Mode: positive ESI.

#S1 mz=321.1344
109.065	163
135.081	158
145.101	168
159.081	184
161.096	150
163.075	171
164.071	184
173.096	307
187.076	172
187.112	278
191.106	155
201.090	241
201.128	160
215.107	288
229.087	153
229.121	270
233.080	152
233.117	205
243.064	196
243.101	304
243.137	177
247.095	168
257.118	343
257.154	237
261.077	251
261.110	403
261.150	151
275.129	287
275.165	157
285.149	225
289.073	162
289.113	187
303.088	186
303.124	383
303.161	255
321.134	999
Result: Composition C17H21O6+; not identified further. Confidence 0.99. RT = 3.7 min.
Possible structures for C17H20O6 [M+H]+ (probability): Oidiolactone A, COC1OC(=O)C=C2C3(C)CCCC4(C)C(=O)OC(C43)C3OC213 (20%) | Oidiolactone I, COC(=O)C=C1C2(C)CCCC3(C)C(=O)OC(C32)C2OC12C=O (13%) | none of these (67%)
Peak assignments: m/z 321.134 precursor | m/z 303.124 C17H19O5+ (H2O lost) | m/z 275.129 C16H19O4+ (CH2O2 lost) | m/z 261.077 C14H13O5+ (C3H8O lost) | m/z 257.118 C16H17O3+ (CH2O2 + H2O lost) | m/z 233.117 C14H17O3+ (C3H4O3 lost) | m/z 229.087 C14H13O3+ (C3H8O3 lost) | m/z 215.107 C14H15O2+ | m/z 201.128 C14H17O+ | m/z 187.112 C13H15O+ | m/z 187.076 C12H11O2+ | m/z 173.096 C12H13O+ | m/z 163.075 C10H11O2+ | m/z 161.096 C11H13O+ | m/z 159.081 C11H11O+ | m/z 145.101 C11H13+ | m/z 135.081 C9H11O+ | m/z 109.065 C7H9O+

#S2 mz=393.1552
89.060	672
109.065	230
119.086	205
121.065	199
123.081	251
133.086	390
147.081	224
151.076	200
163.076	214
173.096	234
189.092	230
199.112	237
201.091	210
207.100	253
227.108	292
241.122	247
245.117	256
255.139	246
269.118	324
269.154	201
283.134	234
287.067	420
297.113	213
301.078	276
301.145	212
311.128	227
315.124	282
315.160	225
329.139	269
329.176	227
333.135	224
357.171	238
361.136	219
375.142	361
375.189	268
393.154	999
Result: Ion formula probably C20H25O8+. Confidence 0.76. RT = 3.7 min.
Peak assignments: m/z 393.154 precursor | m/z 333.135 C18H21O6+ (C2H4O2 lost) | m/z 329.139 C19H21O5+ (CH2O2 + H2O lost) | m/z 315.160 C19H23O4+ (CH2O4 lost) | m/z 315.124 C18H19O5+ (C2H6O3 lost) | m/z 311.128 C19H19O4+ (CH6O4 lost) | m/z 301.145 C18H21O4+ (C2H4O4 lost) | m/z 297.113 C18H17O4+ (C2H8O4 lost) | m/z 283.134 C18H19O3+ | m/z 269.154 C18H21O2+ | m/z 269.118 C17H17O3+ | m/z 255.139 C17H19O2+ | m/z 245.117 C15H17O3+ | m/z 241.122 C16H17O2+ | m/z 227.108 C15H15O2+ | m/z 201.091 C13H13O2+ | m/z 199.112 C14H15O+ | m/z 189.092 C12H13O2+ | m/z 173.096 C12H13O+ | m/z 163.076 C10H11O2+ | m/z 151.076 C9H11O2+ | m/z 147.081 C10H11O+ | m/z 133.086 C6H13O3+ | m/z 123.081 C8H11O+ | m/z 121.065 C8H9O+ | m/z 119.086 C9H11+ | m/z 109.065 C7H9O+ | m/z 89.060 C4H9O2+

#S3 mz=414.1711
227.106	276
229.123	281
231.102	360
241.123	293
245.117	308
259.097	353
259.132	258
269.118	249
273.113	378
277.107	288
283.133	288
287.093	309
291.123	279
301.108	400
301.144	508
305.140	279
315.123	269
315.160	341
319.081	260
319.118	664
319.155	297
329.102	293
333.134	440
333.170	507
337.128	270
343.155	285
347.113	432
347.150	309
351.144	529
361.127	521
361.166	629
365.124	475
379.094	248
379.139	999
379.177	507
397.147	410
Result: Likely metal adduct ion. Confidence 0.70. RT = 3.8 min

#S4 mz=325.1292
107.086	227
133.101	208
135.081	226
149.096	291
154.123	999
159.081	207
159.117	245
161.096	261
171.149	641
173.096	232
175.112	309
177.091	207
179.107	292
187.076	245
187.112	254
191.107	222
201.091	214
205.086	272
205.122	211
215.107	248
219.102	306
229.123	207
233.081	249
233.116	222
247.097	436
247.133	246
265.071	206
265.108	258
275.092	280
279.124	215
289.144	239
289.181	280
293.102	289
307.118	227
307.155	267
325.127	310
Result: Ion formula probably C16H21O7+. This scan alone may not settle the call. Confidence 0.82. RT = 3.8 min.
Peak assignments: m/z 325.127 precursor | m/z 307.118 C16H19O6+ (H2O lost) | m/z 293.102 C15H17O6+ (CH4O lost) | m/z 279.124 C15H19O5+ (CH2O2 lost) | m/z 275.092 C15H15O5+ (CH6O2 lost) | m/z 265.108 C14H17O5+ (C2H4O2 lost) | m/z 265.071 C13H13O6+ (C3H8O lost) | m/z 247.133 C15H19O3+ (CH2O4 lost) | m/z 247.097 C14H15O4+ (C2H6O3 lost) | m/z 233.081 C13H13O4+ (C3H8O3 lost) | m/z 229.123 C15H17O2+ (CH4O5 lost) | m/z 219.102 C13H15O3+ | m/z 215.107 C14H15O2+ | m/z 205.122 C13H17O2+ | m/z 205.086 C12H13O3+ | m/z 201.091 C13H13O2+ | m/z 191.107 C12H15O2+ | m/z 187.112 C13H15O+ | m/z 187.076 C12H11O2+ | m/z 179.107 C11H15O2+ | m/z 177.091 C11H13O2+ | m/z 175.112 C12H15O+ | m/z 173.096 C12H13O+ | m/z 161.096 C11H13O+ | m/z 159.117 C12H15+ | m/z 159.081 C11H11O+ | m/z 149.096 C10H13O+ | m/z 135.081 C9H11O+ | m/z 133.101 C10H13+ | m/z 107.086 C8H11+

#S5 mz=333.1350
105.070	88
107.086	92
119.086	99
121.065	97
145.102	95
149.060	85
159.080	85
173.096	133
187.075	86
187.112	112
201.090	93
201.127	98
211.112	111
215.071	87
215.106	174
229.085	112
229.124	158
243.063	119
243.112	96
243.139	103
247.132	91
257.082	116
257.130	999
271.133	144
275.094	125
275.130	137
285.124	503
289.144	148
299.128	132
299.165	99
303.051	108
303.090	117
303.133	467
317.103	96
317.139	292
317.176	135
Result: By mass alone: 145.102 C11H13+, 119.086 C9H11+, 107.086 C8H11+, 105.070 C8H9+. RT = 3.8 min

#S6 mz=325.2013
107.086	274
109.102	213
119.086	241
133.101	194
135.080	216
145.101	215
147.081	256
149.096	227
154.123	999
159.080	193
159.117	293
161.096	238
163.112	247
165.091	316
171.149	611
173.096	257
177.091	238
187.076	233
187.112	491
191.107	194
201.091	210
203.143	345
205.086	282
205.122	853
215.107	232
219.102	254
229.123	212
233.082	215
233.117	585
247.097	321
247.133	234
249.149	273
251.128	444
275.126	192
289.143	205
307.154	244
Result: Likely calcium adduct ion: CaC12H33N2O5+. Confidence 0.57. RT = 3.8 min

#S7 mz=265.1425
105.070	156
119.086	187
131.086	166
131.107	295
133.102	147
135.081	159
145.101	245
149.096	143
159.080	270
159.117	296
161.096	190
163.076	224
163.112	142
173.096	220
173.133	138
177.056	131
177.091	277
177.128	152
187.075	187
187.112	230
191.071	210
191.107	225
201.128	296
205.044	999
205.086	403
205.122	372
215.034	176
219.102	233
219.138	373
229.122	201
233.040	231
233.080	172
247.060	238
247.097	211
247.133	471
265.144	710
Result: Composition C15H21O4+; not identified further. Confidence 1.00. RT = 3.8 min.
Peak assignments: m/z 265.144 precursor | m/z 247.133 C15H19O3+ (H2O lost) | m/z 229.122 C15H17O2+ (2 H2O lost) | m/z 219.138 C14H19O2+ (CH2O2 lost) | m/z 219.102 C13H15O3+ (C2H6O lost) | m/z 205.122 C13H17O2+ (C2H4O2 lost) | m/z 201.128 C14H17O+ (CH2O2 + H2O lost) | m/z 191.107 C12H15O2+ (C3H6O2 lost) | m/z 191.071 C11H11O3+ (C4H10O lost) | m/z 187.112 C13H15O+ (C2H6O3 lost) | m/z 187.075 C12H11O2+ (C3H10O2 lost) | m/z 177.128 C12H17O+ (C3H4O3 lost) | m/z 177.091 C11H13O2+ (C4H8O2 lost) | m/z 177.056 C10H9O3+ (C5H12O lost) | m/z 173.133 C13H17+ (C2H4O4 lost) | m/z 173.096 C12H13O+ (C3H8O3 lost) | m/z 163.112 C11H15O+ | m/z 163.076 C10H11O2+ | m/z 161.096 C11H13O+ | m/z 159.117 C12H15+ | m/z 159.080 C11H11O+ | m/z 149.096 C10H13O+ | m/z 145.101 C11H13+ | m/z 135.081 C9H11O+ | m/z 133.102 C10H13+ | m/z 131.107 C7H15O2+ | m/z 131.086 C10H11+ | m/z 119.086 C9H11+ | m/z 105.070 C8H9+

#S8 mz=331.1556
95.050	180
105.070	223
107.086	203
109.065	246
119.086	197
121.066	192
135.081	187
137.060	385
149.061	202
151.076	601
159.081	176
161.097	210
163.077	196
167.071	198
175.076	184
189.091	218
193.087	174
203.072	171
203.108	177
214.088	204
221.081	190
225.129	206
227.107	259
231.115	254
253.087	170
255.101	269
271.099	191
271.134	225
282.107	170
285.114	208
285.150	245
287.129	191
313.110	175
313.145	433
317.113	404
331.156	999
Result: Likely formula C19H22O5 ([M+H]+, ion C19H23O5+). Confidence 0.74. RT = 3.8 min.
Peak assignments: m/z 331.156 precursor | m/z 313.145 C19H21O4+ (H2O lost) | m/z 287.129 C17H19O4+ (C2H4O lost) | m/z 285.150 C18H21O3+ (CH2O2 lost) | m/z 285.114 C17H17O4+ (C2H6O lost) | m/z 271.134 C17H19O3+ (C2H4O2 lost) | m/z 253.087 C16H13O3+ (C3H10O2 lost) | m/z 227.107 C15H15O2+ | m/z 225.129 C16H17O+ | m/z 221.081 C12H13O4+ | m/z 203.108 C13H15O2+ | m/z 203.072 C12H11O3+ | m/z 193.087 C11H13O3+ | m/z 189.091 C12H13O2+ | m/z 175.076 C11H11O2+ | m/z 167.071 C9H11O3+ | m/z 163.077 C10H11O2+ | m/z 161.097 C11H13O+ | m/z 159.081 C11H11O+ | m/z 151.076 C9H11O2+ | m/z 149.061 C9H9O2+ | m/z 137.060 C8H9O2+ | m/z 135.081 C9H11O+ | m/z 121.066 C8H9O+ | m/z 119.086 C9H11+ | m/z 109.065 C7H9O+ | m/z 107.086 C8H11+ | m/z 105.070 C8H9+ | m/z 95.050 C6H7O+

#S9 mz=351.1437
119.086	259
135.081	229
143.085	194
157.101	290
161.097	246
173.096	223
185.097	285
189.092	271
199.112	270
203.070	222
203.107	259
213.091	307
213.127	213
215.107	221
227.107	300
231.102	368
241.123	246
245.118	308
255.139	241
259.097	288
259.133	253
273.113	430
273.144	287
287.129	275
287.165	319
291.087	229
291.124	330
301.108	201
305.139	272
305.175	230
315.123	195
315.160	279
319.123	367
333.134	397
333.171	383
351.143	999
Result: Likely formula C18H22O7 ([M+H]+, ion C18H23O7+). Confidence 0.79. RT = 3.9 min.
Peak assignments: m/z 351.143 precursor | m/z 333.134 C18H21O6+ (H2O lost) | m/z 315.123 C18H19O5+ (2 H2O lost) | m/z 305.139 C17H21O5+ (CH2O2 lost) | m/z 301.108 C17H17O5+ (CH6O2 lost) | m/z 291.124 C16H19O5+ (C2H4O2 lost) | m/z 291.087 C15H15O6+ (C3H8O lost) | m/z 287.129 C17H19O4+ (CH2O2 + H2O lost) | m/z 273.113 C16H17O4+ (C2H6O3 lost) | m/z 259.133 C16H19O3+ (C2H4O4 lost) | m/z 259.097 C15H15O4+ (C3H8O3 lost) | m/z 255.139 C17H19O2+ (CH4O5 lost) | m/z 245.118 C15H17O3+ | m/z 241.123 C16H17O2+ | m/z 231.102 C14H15O3+ | m/z 227.107 C15H15O2+ | m/z 215.107 C14H15O2+ | m/z 213.127 C15H17O+ | m/z 213.091 C14H13O2+ | m/z 203.107 C13H15O2+ | m/z 203.070 C12H11O3+ | m/z 199.112 C14H15O+ | m/z 189.092 C12H13O2+ | m/z 185.097 C13H13O+ | m/z 173.096 C12H13O+ | m/z 161.097 C11H13O+ | m/z 157.101 C12H13+ | m/z 143.085 C11H11+ | m/z 135.081 C9H11O+ | m/z 119.086 C9H11+

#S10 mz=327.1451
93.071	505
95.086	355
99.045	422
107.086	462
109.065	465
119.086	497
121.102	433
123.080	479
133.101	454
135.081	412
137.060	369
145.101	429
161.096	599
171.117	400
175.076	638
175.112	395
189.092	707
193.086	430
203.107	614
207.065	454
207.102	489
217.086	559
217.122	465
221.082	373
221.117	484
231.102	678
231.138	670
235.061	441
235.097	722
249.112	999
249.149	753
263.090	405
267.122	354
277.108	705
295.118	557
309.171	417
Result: Likely calcium adduct ion: CaC13H28O5Na+. Confidence 0.71. RT = 3.9 min

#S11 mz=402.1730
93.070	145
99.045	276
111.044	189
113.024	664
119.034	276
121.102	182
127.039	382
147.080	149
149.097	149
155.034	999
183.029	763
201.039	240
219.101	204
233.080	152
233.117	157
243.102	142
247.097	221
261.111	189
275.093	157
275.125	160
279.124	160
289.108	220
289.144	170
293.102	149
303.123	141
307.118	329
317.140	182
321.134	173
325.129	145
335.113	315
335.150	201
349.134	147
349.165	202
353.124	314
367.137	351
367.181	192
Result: Ion formula probably C16H29NNaO9+. Another ion of the same compound would help confirm this. Confidence 0.65. RT = 3.9 min.
Peak assignments: m/z 325.129 C16H21O7+ (H8NNaO2 lost) | m/z 279.124 C15H19O5+ | m/z 275.093 C15H15O5+ | m/z 247.097 C14H15O4+ | m/z 243.102 C15H15O3+ | m/z 219.101 C13H15O3+ | m/z 201.039 C8H9O6+ | m/z 183.029 C8H7O5+ | m/z 155.034 C7H7O4+ | m/z 149.097 C10H13O+ | m/z 147.080 C10H11O+ | m/z 127.039 C6H7O3+ | m/z 121.102 C9H13+ | m/z 119.034 C4H7O4+ | m/z 113.024 C5H5O3+ | m/z 111.044 C6H7O2+ | m/z 99.045 C5H7O2+ | m/z 93.070 C7H9+

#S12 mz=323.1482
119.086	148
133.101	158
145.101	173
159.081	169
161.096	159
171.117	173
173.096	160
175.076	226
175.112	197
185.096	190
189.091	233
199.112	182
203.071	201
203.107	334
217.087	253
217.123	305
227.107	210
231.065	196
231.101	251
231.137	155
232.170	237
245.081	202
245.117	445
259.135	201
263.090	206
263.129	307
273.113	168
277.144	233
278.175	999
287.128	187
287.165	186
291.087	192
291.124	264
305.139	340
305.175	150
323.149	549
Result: Likely formula C17H22O6 ([M+H]+, ion C17H23O6+). Confidence 0.86. RT = 3.9 min.
Peak assignments: m/z 323.149 precursor | m/z 305.139 C17H21O5+ (H2O lost) | m/z 291.124 C16H19O5+ (CH4O lost) | m/z 287.128 C17H19O4+ (2 H2O lost) | m/z 277.144 C16H21O4+ (CH2O2 lost) | m/z 273.113 C16H17O4+ (CH6O2 lost) | m/z 263.129 C15H19O4+ (C2H4O2 lost) | m/z 259.135 C16H19O3+ (CH2O2 + H2O lost) | m/z 245.117 C15H17O3+ (C2H6O3 lost) | m/z 245.081 C14H13O4+ (C3H10O2 lost) | m/z 231.101 C14H15O3+ (C3H8O3 lost) | m/z 227.107 C15H15O2+ (C2H8O4 lost) | m/z 217.123 C14H17O2+ | m/z 217.087 C13H13O3+ | m/z 203.107 C13H15O2+ | m/z 203.071 C12H11O3+ | m/z 199.112 C14H15O+ | m/z 189.091 C12H13O2+ | m/z 185.096 C13H13O+ | m/z 175.112 C12H15O+ | m/z 175.076 C11H11O2+ | m/z 173.096 C12H13O+ | m/z 171.117 C13H15+ | m/z 161.096 C11H13O+ | m/z 159.081 C11H11O+ | m/z 145.101 C11H13+ | m/z 133.101 C10H13+ | m/z 119.086 C9H11+

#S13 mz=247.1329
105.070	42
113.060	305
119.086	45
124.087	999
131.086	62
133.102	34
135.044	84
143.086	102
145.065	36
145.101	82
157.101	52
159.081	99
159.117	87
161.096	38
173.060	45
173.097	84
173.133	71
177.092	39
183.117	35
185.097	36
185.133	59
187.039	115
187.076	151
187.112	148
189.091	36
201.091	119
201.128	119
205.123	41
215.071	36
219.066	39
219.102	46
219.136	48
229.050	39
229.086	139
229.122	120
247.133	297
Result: Composition C15H19O3+; not identified further. RT = 3.9 min

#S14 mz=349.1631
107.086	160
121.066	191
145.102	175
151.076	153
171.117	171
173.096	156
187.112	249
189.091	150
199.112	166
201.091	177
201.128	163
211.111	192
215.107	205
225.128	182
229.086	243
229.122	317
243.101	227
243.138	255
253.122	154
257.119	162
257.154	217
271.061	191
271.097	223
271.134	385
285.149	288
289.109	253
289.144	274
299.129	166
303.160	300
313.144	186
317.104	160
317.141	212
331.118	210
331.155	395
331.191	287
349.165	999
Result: Ion formula probably C19H25O6+. Confidence 0.78. RT = 3.9 min.
Peak assignments: m/z 349.165 precursor | m/z 331.155 C19H23O5+ (H2O lost) | m/z 317.141 C18H21O5+ (CH4O lost) | m/z 313.144 C19H21O4+ (2 H2O lost) | m/z 303.160 C18H23O4+ (CH2O2 lost) | m/z 299.129 C18H19O4+ (CH6O2 lost) | m/z 289.144 C17H21O4+ (C2H4O2 lost) | m/z 289.109 C16H17O5+ (C3H8O lost) | m/z 285.149 C18H21O3+ (CH2O2 + H2O lost) | m/z 271.134 C17H19O3+ (C2H6O3 lost) | m/z 271.097 C16H15O4+ (C3H10O2 lost) | m/z 257.154 C17H21O2+ (C2H4O4 lost) | m/z 257.119 C16H17O3+ (C3H8O3 lost) | m/z 253.122 C17H17O2+ (C2H8O4 lost) | m/z 243.138 C16H19O2+ | m/z 243.101 C15H15O3+ | m/z 229.122 C15H17O2+ | m/z 229.086 C14H13O3+ | m/z 225.128 C16H17O+ | m/z 215.107 C14H15O2+ | m/z 211.111 C15H15O+ | m/z 201.128 C14H17O+ | m/z 201.091 C13H13O2+ | m/z 199.112 C14H15O+ | m/z 189.091 C12H13O2+ | m/z 187.112 C13H15O+ | m/z 173.096 C12H13O+ | m/z 171.117 C13H15+ | m/z 151.076 C9H11O2+ | m/z 145.102 C11H13+ | m/z 121.066 C8H9O+ | m/z 107.086 C8H11+

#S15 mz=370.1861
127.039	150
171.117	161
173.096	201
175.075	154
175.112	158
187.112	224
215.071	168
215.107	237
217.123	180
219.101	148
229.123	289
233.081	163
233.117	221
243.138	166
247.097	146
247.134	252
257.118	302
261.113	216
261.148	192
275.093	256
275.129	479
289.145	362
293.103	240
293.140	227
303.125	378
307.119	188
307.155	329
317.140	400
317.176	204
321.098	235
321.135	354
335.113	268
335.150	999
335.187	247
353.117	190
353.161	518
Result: Likely calcium adduct ion: CaC17H32NO5+. Confidence 0.62. RT = 3.9 min

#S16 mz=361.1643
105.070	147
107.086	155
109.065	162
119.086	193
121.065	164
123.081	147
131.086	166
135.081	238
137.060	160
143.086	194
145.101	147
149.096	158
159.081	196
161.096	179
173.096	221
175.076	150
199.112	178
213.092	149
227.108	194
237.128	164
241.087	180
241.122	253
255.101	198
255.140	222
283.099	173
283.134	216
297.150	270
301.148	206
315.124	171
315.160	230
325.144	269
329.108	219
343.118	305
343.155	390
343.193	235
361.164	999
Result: Likely formula C20H24O6 ([M+H]+, ion C20H25O6+). Confidence 0.76. RT = 4.0 min.
Peak assignments: m/z 361.164 precursor | m/z 343.155 C20H23O5+ (H2O lost) | m/z 325.144 C20H21O4+ (2 H2O lost) | m/z 315.160 C19H23O4+ (CH2O2 lost) | m/z 315.124 C18H19O5+ (C2H6O lost) | m/z 297.150 C19H21O3+ (CH2O2 + H2O lost) | m/z 283.134 C18H19O3+ (C2H6O3 lost) | m/z 283.099 C17H15O4+ (C3H10O2 lost) | m/z 255.140 C17H19O2+ | m/z 241.122 C16H17O2+ | m/z 241.087 C15H13O3+ | m/z 237.128 C17H17O+ | m/z 227.108 C15H15O2+ | m/z 213.092 C14H13O2+ | m/z 199.112 C14H15O+ | m/z 175.076 C11H11O2+ | m/z 161.096 C11H13O+ | m/z 159.081 C11H11O+ | m/z 149.096 C10H13O+ | m/z 145.101 C11H13+ | m/z 143.086 C11H11+ | m/z 137.060 C8H9O2+ | m/z 135.081 C9H11O+ | m/z 131.086 C10H11+ | m/z 123.081 C8H11O+ | m/z 121.065 C8H9O+ | m/z 119.086 C9H11+ | m/z 109.065 C7H9O+ | m/z 107.086 C8H11+ | m/z 105.070 C8H9+

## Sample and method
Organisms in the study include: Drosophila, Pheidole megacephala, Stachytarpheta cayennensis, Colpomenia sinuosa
Mass spectrometer: Q Exactive
Preparation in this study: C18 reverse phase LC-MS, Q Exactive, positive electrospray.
Extract: methanol (100%)
Method: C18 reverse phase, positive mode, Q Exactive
Material: seawater dissolved organic matter
Latitude and longitude as deposited: 21.62 N, 158.02 W
Title: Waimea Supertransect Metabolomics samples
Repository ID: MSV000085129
